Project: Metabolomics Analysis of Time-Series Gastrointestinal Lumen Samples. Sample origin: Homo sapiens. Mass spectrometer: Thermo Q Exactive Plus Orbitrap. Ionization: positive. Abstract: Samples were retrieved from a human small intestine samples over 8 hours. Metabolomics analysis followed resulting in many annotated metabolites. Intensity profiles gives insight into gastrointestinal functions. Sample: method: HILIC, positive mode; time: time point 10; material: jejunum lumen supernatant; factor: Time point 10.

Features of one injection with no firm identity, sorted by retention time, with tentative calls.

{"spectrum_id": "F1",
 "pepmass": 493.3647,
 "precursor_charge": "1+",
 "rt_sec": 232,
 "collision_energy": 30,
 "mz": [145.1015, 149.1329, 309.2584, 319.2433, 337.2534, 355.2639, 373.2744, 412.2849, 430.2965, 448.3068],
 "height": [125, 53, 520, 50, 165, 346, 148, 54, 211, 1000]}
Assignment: Likely formula C28H45NO5 ([M+NH4]+, ion C28H49N2O5+).
Peak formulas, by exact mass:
  145.1015 C11H13+
  149.1329 C11H17+
  373.2744 C24H37O3+
  412.2849 C26H38NO3+ (loss of C2H11NO2)
  430.2965 C26H40NO4+ (loss of C2H9NO)
  448.3068 C26H42NO5+ (loss of C2H7N)

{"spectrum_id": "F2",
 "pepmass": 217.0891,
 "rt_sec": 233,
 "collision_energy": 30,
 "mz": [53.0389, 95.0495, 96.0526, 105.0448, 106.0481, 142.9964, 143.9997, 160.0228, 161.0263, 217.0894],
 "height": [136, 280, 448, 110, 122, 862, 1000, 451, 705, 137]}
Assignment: Reads as magnesium adduct ion (MgC4H16N3O4Na+).

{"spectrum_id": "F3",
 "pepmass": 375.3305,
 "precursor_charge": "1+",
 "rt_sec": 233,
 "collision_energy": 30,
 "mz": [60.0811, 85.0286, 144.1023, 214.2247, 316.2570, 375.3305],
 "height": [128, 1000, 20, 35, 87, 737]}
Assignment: Low-mass fragments fit 85.0286 C4H5O2+, 60.0811 C3H10N+. No confident formula. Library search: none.

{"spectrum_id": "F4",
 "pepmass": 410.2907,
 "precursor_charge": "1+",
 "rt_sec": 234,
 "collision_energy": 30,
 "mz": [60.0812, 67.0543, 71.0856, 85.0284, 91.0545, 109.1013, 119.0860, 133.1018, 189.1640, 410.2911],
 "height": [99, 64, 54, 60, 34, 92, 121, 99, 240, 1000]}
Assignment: Likely formula C23H39NO5 ([M+H]+, ion C23H40NO5+).
Peak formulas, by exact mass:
  60.0812 C3H10N+
  67.0543 C5H7+
  71.0856 C5H11+
  85.0284 C4H5O2+
  91.0545 C7H7+
  109.1013 C8H13+
  119.0860 C9H11+
  133.1018 C10H13+
  189.1640 C14H21+
  410.2911 C23H40NO5+ precursor

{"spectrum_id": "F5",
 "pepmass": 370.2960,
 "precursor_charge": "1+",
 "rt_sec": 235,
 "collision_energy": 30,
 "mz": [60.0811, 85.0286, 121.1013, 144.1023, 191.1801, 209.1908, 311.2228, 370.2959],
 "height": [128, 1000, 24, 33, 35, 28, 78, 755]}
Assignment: Likely formula C21H40NO4 ([M]+, ion C21H40NO4+). Likely class: Fatty Acyls.
Peak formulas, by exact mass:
  60.0811 C3H10N+
  85.0286 C4H5O2+
  311.2228 C18H31O4+ (loss of C3H9N)
  370.2959 C21H40NO4+ precursor

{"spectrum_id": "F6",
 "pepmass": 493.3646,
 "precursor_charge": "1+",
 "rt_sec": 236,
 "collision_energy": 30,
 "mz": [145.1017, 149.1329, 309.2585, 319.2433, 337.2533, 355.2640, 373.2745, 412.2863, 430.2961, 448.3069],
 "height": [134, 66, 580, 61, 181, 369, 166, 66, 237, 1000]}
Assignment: Likely formula C28H45NO5 ([M+NH4]+, ion C28H49N2O5+).
Peak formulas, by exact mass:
  145.1017 C11H13+
  149.1329 C11H17+
  373.2745 C24H37O3+
  412.2863 C26H38NO3+ (loss of C2H11NO2)
  430.2961 C26H40NO4+ (loss of C2H9NO)
  448.3069 C26H42NO5+ (loss of C2H7N)

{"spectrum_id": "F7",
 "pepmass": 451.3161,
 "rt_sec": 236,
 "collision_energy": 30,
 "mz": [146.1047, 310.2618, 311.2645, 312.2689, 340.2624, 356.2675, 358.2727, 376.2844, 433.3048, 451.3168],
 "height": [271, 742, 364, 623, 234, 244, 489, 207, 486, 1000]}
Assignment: Ion formula probably C25H43N2O5+. Another ion of the same compound would help confirm this.
Peak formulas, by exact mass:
  312.2689 C22H34N+
  451.3168 C25H43N2O5+ precursor

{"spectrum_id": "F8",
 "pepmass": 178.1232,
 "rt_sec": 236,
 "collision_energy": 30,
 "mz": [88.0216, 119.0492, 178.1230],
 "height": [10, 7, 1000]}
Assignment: Ion formula probably C11H16NO+.
